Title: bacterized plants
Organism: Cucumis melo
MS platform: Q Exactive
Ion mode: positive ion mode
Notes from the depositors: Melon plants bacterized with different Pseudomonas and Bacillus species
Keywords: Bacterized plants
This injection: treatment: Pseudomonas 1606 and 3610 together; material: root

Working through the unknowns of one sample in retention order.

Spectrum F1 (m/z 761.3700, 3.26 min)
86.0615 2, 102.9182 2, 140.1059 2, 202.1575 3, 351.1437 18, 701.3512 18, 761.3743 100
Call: Tentative composition C38H58NaO14+. This scan alone may not settle the call.
Annotated peaks: m/z 351.1437 C18H23O7+ | m/z 701.3512 C36H54NaO12+ loss of C2H4O2 | m/z 761.3743 precursor

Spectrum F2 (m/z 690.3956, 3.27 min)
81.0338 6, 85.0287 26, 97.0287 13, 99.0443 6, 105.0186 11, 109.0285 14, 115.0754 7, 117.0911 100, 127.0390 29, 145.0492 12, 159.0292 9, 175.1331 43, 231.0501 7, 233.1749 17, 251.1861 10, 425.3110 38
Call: Fragments with one fitting formula: 117.0911 C6H13O2+, 109.0285 C6H5O2+, 105.0186 C3H5O4+, 99.0443 C5H7O2+, 97.0287 C5H5O2+, 85.0287 C4H5O2+, 81.0338 C5H5O+. No confident formula. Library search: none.

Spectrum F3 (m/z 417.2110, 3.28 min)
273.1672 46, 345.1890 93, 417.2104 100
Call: C18H34NaO9+; most likely C18H34O9 as [M+Na]+. No structure assigned. Likely class: Carboxylic acids and derivatives. This scan alone may not settle the call.
Annotated peaks: m/z 273.1672 C12H26NaO5+ | m/z 345.1890 C15H30NaO7+ loss of C3H4O2 | m/z 417.2104 precursor
Possible structures for C18H34O9 [M+Na]+ (probability): O=C(O)CCOCCCOCCCOCCCOCCCOCCC(=O)O (in silico): 0.12 | C=CCOCCOCCOCCOCCOCCOCCOCCC(=O)O: 0.06 | none of these: 0.82

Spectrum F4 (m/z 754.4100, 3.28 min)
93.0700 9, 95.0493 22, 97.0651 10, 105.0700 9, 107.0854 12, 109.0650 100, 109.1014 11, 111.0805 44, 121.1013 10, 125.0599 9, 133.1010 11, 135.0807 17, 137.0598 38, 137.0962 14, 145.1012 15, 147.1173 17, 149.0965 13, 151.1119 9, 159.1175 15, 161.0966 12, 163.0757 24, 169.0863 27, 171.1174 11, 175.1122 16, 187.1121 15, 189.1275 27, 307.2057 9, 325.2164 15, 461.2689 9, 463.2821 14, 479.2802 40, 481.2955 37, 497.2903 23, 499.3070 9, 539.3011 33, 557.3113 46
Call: Fragments with one fitting formula: 171.1174 C13H15+, 159.1175 C12H15+, 151.1119 C10H15O+, 149.0965 C10H13O+, 147.1173 C11H15+, 145.1012 C11H13+, 135.0807 C9H11O+, 133.1010 C10H13+, 125.0599 C7H9O2+, 121.1013 C9H13+, 109.1014 C8H13+, 109.0650 C7H9O+, 107.0854 C8H11+, 105.0700 C8H9+, 97.0651 C6H9O+, 95.0493 C6H7O+, 93.0700 C7H9+. Tentative formulas, best first: C49H56NO6+ 0.17. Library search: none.

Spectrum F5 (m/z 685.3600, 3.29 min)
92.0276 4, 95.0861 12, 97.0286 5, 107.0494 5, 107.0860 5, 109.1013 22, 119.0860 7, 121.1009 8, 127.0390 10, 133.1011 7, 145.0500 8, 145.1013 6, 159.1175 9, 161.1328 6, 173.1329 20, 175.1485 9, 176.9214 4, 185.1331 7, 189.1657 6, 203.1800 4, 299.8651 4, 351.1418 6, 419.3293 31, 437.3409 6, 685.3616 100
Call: Tentative formulas, best first: C38H53O11+ 0.72. Top candidate: [M+H]+ of C38H52O11. Assuming C38H53O11+: assigned ions: 437.3409 C30H45O2+, 419.3293 C30H43O+, 203.1800 C15H23+, 185.1331 C14H17+, 175.1485 C13H19+, 173.1329 C13H17+, 161.1328 C12H17+, 159.1175 C12H15+, 145.1013 C11H13+, 145.0500 C6H9O4+, 133.1011 C10H13+, 127.0390 C6H7O3+, 121.1009 C9H13+, 119.0860 C9H11+, 109.1013 C8H13+, 107.0860 C8H11+, 107.0494 C7H7O+, 97.0286 C5H5O2+, 95.0861 C7H11+. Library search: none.

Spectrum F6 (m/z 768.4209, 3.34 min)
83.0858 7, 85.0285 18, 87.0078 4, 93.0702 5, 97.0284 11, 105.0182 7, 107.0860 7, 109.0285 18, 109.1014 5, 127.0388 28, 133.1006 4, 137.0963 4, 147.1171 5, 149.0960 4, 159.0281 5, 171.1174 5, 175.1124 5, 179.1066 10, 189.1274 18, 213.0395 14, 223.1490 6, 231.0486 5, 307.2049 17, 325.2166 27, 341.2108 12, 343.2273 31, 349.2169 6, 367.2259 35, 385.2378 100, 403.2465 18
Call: Fragments with one fitting formula: 171.1174 C13H15+, 107.0860 C8H11+, 105.0182 C3H5O4+, 93.0702 C7H9+, 85.0285 C4H5O2+, 83.0858 C6H11+. No confident formula. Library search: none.

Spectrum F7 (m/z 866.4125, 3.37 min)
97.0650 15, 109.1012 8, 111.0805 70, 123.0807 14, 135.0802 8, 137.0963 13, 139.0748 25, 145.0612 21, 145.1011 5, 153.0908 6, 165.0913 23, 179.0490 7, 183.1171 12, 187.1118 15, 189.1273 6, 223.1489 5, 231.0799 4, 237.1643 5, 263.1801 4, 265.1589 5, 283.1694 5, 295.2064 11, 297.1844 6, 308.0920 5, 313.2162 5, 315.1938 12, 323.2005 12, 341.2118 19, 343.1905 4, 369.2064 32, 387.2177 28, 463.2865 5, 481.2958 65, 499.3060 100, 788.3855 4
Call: Tentative composition C42H64N3O14S+.
Annotated peaks: m/z 97.0650 C6H9O+ | m/z 109.1012 C8H13+ | m/z 111.0805 C7H11O+ | m/z 123.0807 C8H11O+ | m/z 135.0802 C9H11O+ | m/z 137.0963 C9H13O+ | m/z 139.0748 C8H11O2+ | m/z 145.0612 C5H9N2O3+ | m/z 145.1011 C11H13+ | m/z 153.0908 C9H13O2+ | m/z 165.0913 C10H13O2+ | m/z 183.1171 C14H15+ | m/z 187.1118 C13H15O+ | m/z 189.1273 C13H17O+ | m/z 223.1489 C17H19+ | m/z 313.2162 C21H29O2+ | m/z 315.1938 C18H25N3O2+•
Possible structures for C42H63N3O14S [M+H]+ (probability): CC(=O)OC(C)(C)C(CC(=O)C(C)(O)C1C(O)CC2(C)C3CC=C4C(CC(O)C(=O)C4(C)C)C3(C)C(=O)CC12C)SCC(NC(=O)CCC(N)C(=O)O)C(=O)NCC(=O)O (in silico): 0.15 | none of these: 0.85

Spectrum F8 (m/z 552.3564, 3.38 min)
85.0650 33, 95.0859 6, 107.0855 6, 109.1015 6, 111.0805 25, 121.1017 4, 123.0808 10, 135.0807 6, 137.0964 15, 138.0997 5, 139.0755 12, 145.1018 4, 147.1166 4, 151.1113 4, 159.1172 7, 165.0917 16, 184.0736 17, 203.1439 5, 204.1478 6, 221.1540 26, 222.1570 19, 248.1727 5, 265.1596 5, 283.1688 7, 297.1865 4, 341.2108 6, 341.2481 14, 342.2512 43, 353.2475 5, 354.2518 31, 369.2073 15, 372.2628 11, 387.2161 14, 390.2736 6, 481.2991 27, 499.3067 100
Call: C30H50NO8+; most likely C30H46O8 as [M+NH4]+. No structure assigned.
Annotated peaks: m/z 85.0650 C5H9O+ | m/z 95.0859 C7H11+ | m/z 107.0855 C8H11+ | m/z 109.1015 C8H13+ | m/z 111.0805 C7H11O+ | m/z 121.1017 C9H13+ | m/z 123.0808 C8H11O+ | m/z 135.0807 C9H11O+ | m/z 137.0964 C9H13O+ | m/z 139.0755 C8H11O2+ | m/z 145.1018 C11H13+ | m/z 147.1166 C11H15+ | m/z 151.1113 C10H15O+ | m/z 159.1172 C12H15+ | m/z 165.0917 C10H13O2+ | m/z 184.0736 C9H12O4+• | m/z 203.1439 C14H19O+ | m/z 221.1540 C14H21O2+ | m/z 265.1596 C19H21O+ | m/z 283.1688 C19H23O2+ | m/z 297.1865 C20H25O2+ | m/z 341.2481 C23H33O2+ | m/z 499.3067 C30H43O6+ loss of 2 H2O + NH3

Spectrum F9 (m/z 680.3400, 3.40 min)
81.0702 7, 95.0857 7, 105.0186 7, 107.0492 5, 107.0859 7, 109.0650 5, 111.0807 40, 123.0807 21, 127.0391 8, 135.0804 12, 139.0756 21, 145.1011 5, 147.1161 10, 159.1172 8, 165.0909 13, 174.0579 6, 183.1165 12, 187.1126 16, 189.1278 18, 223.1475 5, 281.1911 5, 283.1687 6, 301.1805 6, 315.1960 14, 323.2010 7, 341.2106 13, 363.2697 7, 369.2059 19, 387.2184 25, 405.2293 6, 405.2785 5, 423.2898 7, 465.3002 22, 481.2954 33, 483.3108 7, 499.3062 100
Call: Fragments with one fitting formula: 159.1172 C12H15+, 127.0391 C6H7O3+, 123.0807 C8H11O+, 111.0807 C7H11O+, 109.0650 C7H9O+, 107.0859 C8H11+, 107.0492 C7H7O+, 105.0186 C3H5O4+, 95.0857 C7H11+, 81.0702 C6H9+. Tentative formulas, best first: C45H46NO5+ 0.10. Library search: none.

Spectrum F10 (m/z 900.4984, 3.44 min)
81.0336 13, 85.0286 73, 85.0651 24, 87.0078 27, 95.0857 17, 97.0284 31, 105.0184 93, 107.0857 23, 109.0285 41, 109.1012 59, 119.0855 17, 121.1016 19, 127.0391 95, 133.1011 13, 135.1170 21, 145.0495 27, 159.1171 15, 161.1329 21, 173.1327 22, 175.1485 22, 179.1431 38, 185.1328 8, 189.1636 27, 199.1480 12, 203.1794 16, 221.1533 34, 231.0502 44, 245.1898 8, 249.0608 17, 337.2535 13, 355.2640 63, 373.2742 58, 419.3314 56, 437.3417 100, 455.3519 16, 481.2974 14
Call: C45H74NO17+; most likely C45H70O17 as [M+NH4]+. No structure assigned.
Annotated peaks: m/z 81.0336 C5H5O+ | m/z 85.0286 C4H5O2+ | m/z 85.0651 C5H9O+ | m/z 87.0078 C3H3O3+ | m/z 95.0857 C7H11+ | m/z 97.0284 C5H5O2+ | m/z 105.0184 C3H5O4+ | m/z 107.0857 C8H11+ | m/z 109.0285 C6H5O2+ | m/z 109.1012 C8H13+ | m/z 119.0855 C9H11+ | m/z 121.1016 C9H13+ | m/z 127.0391 C6H7O3+ | m/z 133.1011 C10H13+ | m/z 135.1170 C10H15+ | m/z 145.0495 C6H9O4+ | m/z 159.1171 C12H15+ | m/z 161.1329 C12H17+ | m/z 173.1327 C13H17+ | m/z 175.1485 C13H19+ | m/z 179.1431 C12H19O+ | m/z 185.1328 C14H17+ | m/z 189.1636 C14H21+ | m/z 199.1480 C15H19+ | m/z 203.1794 C15H23+ | m/z 221.1533 C14H21O2+ | m/z 231.0502 C9H11O7+ | m/z 245.1898 C17H25O+ | m/z 249.0608 C9H13O8+ | m/z 337.2535 C24H33O+ | m/z 355.2640 C24H35O2+ | m/z 373.2742 C24H37O3+ | m/z 419.3314 C30H43O+ | m/z 437.3417 C30H45O2+ | m/z 455.3519 C30H47O3+

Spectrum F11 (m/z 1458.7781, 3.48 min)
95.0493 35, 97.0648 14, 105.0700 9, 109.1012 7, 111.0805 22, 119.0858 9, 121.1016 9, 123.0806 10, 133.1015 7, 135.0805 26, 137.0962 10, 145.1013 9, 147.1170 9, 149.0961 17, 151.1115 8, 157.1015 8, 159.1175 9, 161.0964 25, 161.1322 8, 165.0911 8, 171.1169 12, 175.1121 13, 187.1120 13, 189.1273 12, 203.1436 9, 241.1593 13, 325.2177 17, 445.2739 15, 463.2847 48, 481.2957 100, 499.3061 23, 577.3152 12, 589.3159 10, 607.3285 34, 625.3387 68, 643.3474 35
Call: [2M+NH4]+ of C38H56O13; a weak lead is Cucurbitacin B 2-O-beta-D-glucoside, CC(=O)OC(C)(C)C=CC(=O)C(C)(O)C1C(O)CC2(C)C3CC=C4C(CC(OC5OC(CO)C(O)C(O)C5O)C(=O)C4(C)C)C3(C)C(=O)CC12C or something close to it. Likely class: Steroids and steroid derivatives. This ion alone may not settle the call.
Annotated peaks: m/z 95.0493 C6H7O+ | m/z 97.0648 C6H9O+ | m/z 105.0700 C8H9+ | m/z 109.1012 C8H13+ | m/z 111.0805 C7H11O+ | m/z 119.0858 C9H11+ | m/z 121.1016 C9H13+ | m/z 123.0806 C8H11O+ | m/z 133.1015 C10H13+ | m/z 135.0805 C9H11O+ | m/z 137.0962 C9H13O+ | m/z 145.1013 C11H13+ | m/z 147.1170 C11H15+ | m/z 149.0961 C10H13O+ | m/z 151.1115 C10H15O+ | m/z 157.1015 C12H13+ | m/z 159.1175 C12H15+ | m/z 161.0964 C11H13O+ | m/z 161.1322 C12H17+ | m/z 165.0911 C10H13O2+ | m/z 171.1169 C13H15+ | m/z 175.1121 C12H15O+ | m/z 187.1120 C13H15O+ | m/z 189.1273 C13H17O+ | m/z 203.1436 C14H19O+ | m/z 241.1593 C17H21O+ | m/z 325.2177 C22H29O2+ | m/z 445.2739 C30H37O3+ | m/z 463.2847 C30H39O4+ | m/z 481.2957 C30H41O5+ | m/z 499.3061 C30H43O6+

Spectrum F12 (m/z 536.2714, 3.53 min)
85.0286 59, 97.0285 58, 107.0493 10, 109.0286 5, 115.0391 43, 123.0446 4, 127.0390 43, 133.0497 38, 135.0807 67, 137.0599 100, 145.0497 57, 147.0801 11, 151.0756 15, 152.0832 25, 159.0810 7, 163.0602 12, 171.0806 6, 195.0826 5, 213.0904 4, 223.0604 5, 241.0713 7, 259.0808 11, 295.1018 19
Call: Tentative composition C24H42NO12+. This ion alone may not settle the call.
Annotated peaks: m/z 85.0286 C4H5O2+ | m/z 97.0285 C5H5O2+ | m/z 107.0493 C7H7O+ | m/z 109.0286 C6H5O2+ | m/z 115.0391 C5H7O3+ | m/z 123.0446 C7H7O2+ | m/z 127.0390 C6H7O3+ | m/z 133.0497 C5H9O4+ | m/z 135.0807 C9H11O+ | m/z 137.0599 C8H9O2+ | m/z 145.0497 C6H9O4+ | m/z 147.0801 C10H11O+ | m/z 151.0756 C9H11O2+ | m/z 152.0832 C9H12O2+• | m/z 159.0810 C11H11O+ | m/z 163.0602 C6H11O5+ | m/z 171.0806 C12H11O+ | m/z 213.0904 C14H13O2+ | m/z 223.0604 C11H11O5+ | m/z 241.0713 C11H13O6+ | m/z 259.0808 C11H15O7+ | m/z 295.1018 C11H19O9+

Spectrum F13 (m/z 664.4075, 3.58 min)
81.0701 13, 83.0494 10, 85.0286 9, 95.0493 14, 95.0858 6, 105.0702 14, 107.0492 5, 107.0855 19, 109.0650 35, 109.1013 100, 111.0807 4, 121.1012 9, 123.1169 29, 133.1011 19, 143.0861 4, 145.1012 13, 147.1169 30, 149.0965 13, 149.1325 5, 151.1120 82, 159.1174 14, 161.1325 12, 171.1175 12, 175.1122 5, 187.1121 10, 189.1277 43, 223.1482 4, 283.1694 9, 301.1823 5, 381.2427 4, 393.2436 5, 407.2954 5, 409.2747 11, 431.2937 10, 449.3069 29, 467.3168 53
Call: C36H58NO10+; most likely C36H54O10 as [M+NH4]+. No structure assigned.
Annotated peaks: m/z 81.0701 C6H9+ | m/z 83.0494 C5H7O+ | m/z 85.0286 C4H5O2+ | m/z 95.0493 C6H7O+ | m/z 95.0858 C7H11+ | m/z 105.0702 C8H9+ | m/z 107.0492 C7H7O+ | m/z 107.0855 C8H11+ | m/z 109.0650 C7H9O+ | m/z 109.1013 C8H13+ | m/z 111.0807 C7H11O+ | m/z 121.1012 C9H13+ | m/z 123.1169 C9H15+ | m/z 133.1011 C10H13+ | m/z 143.0861 C11H11+ | m/z 145.1012 C11H13+ | m/z 147.1169 C11H15+ | m/z 149.0965 C10H13O+ | m/z 149.1325 C11H17+ | m/z 151.1120 C10H15O+ | m/z 159.1174 C12H15+ | m/z 161.1325 C12H17+ | m/z 171.1175 C13H15+ | m/z 175.1122 C12H15O+ | m/z 187.1121 C13H15O+ | m/z 189.1277 C13H17O+ | m/z 223.1482 C17H19+ | m/z 283.1694 C19H23O2+ | m/z 381.2427 C25H33O3+ | m/z 407.2954 C28H39O2+ | m/z 409.2747 C27H37O3+ | m/z 467.3168 C30H43O4+

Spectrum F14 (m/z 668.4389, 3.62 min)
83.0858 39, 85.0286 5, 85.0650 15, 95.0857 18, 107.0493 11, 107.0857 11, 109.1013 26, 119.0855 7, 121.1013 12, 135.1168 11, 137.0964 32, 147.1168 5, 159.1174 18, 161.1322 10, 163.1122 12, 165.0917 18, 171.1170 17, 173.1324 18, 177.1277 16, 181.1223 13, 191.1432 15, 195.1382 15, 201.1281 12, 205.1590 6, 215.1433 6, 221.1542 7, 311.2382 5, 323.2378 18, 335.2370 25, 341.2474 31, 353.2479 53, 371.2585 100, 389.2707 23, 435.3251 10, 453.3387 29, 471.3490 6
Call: C36H62NO10+; most likely C36H58O10 as [M+NH4]+. No structure assigned.
Annotated peaks: m/z 83.0858 C6H11+ | m/z 85.0286 C4H5O2+ | m/z 85.0650 C5H9O+ | m/z 95.0857 C7H11+ | m/z 107.0493 C7H7O+ | m/z 107.0857 C8H11+ | m/z 109.1013 C8H13+ | m/z 119.0855 C9H11+ | m/z 121.1013 C9H13+ | m/z 135.1168 C10H15+ | m/z 137.0964 C9H13O+ | m/z 147.1168 C11H15+ | m/z 159.1174 C12H15+ | m/z 161.1322 C12H17+ | m/z 163.1122 C11H15O+ | m/z 165.0917 C10H13O2+ | m/z 171.1170 C13H15+ | m/z 173.1324 C13H17+ | m/z 177.1277 C12H17O+ | m/z 181.1223 C11H17O2+ | m/z 191.1432 C13H19O+ | m/z 195.1382 C12H19O2+ | m/z 201.1281 C14H17O+ | m/z 205.1590 C14H21O+ | m/z 215.1433 C15H19O+ | m/z 221.1542 C14H21O2+ | m/z 311.2382 C22H31O+ | m/z 323.2378 C23H31O+ | m/z 335.2370 C24H31O+ | m/z 341.2474 C23H33O2+ | m/z 353.2479 C24H33O2+ | m/z 371.2585 C24H35O3+ | m/z 389.2707 C24H37O4+ | m/z 471.3490 C30H47O4+

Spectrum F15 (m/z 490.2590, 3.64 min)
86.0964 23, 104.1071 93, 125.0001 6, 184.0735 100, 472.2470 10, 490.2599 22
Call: Precursor loses H2O to 472.2470. Fragments with one fitting formula: 104.1071 C5H14NO+, 86.0964 C5H12N+. Commonly read as 104.1071 (choline), though other structures fit. No confident formula. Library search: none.

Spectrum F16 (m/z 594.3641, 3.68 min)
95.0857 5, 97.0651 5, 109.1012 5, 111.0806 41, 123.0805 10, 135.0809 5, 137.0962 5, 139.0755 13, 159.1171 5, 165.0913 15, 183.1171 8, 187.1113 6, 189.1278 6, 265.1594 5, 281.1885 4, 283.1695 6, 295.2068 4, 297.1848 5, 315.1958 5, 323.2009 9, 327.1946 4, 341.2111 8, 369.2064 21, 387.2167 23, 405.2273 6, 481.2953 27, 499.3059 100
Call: [M+NH4]+ of C32H48O9; a weak lead is CC(=O)OC(C)(C)C=CC(=O)C(C)(O)C1C(O)CC2(C)C3C(O)C=C4C(CC(O)C(O)C4(C)C)C3(C)C(=O)CC12C or something close to it.
Annotated peaks: m/z 95.0857 C7H11+ | m/z 97.0651 C6H9O+ | m/z 109.1012 C8H13+ | m/z 111.0806 C7H11O+ | m/z 123.0805 C8H11O+ | m/z 135.0809 C9H11O+ | m/z 137.0962 C9H13O+ | m/z 139.0755 C8H11O2+ | m/z 159.1171 C12H15+ | m/z 165.0913 C10H13O2+ | m/z 183.1171 C14H15+ | m/z 187.1113 C13H15O+ | m/z 189.1278 C13H17O+ | m/z 265.1594 C19H21O+ | m/z 283.1695 C19H23O2+ | m/z 295.2068 C21H27O+ | m/z 297.1848 C20H25O2+ | m/z 315.1958 C20H27O3+ | m/z 323.2009 C22H27O2+ | m/z 327.1946 C21H27O3+ | m/z 341.2111 C22H29O3+ | m/z 387.2167 C23H31O5+ | m/z 405.2273 C23H33O6+ | m/z 481.2953 C30H41O5+ | m/z 499.3059 C30H43O6+ loss of C2H9NO3
Possible structures for C32H48O9 [M+NH4]+ (probability): CC(=O)OC(C)(C)C=CC(=O)C(C)(O)C1C(O)CC2(C)C3C(O)C=C4C(CC(O)C(O)C4(C)C)C3(C)C(=O)CC12C: 0.34 | CC(=O)OC1C(C(C)(O)C(=O)C=CC(C)(C)O)C2(C)CC(=O)C3(C)C4CC(O)C(O)C(C)(C)C4=CCC3C2(C)C1O: 0.05 | CC(=O)OC(C)(C)C=CC(=O)C(C)(O)C1C(O)CC2(C)C3CC=C(C(C)C)C(CC(=O)CO)C3(CO)C(=O)CC12C: 0.04 | CC(=O)OC1C(O)C(C(C)(O)C(=O)C=CC(C)(C)O)C2(C)CC(=O)C3(C)C4CC(O)C(O)C(C)(C)C4=CCC3C12C: 0.04 | none of these: 0.53
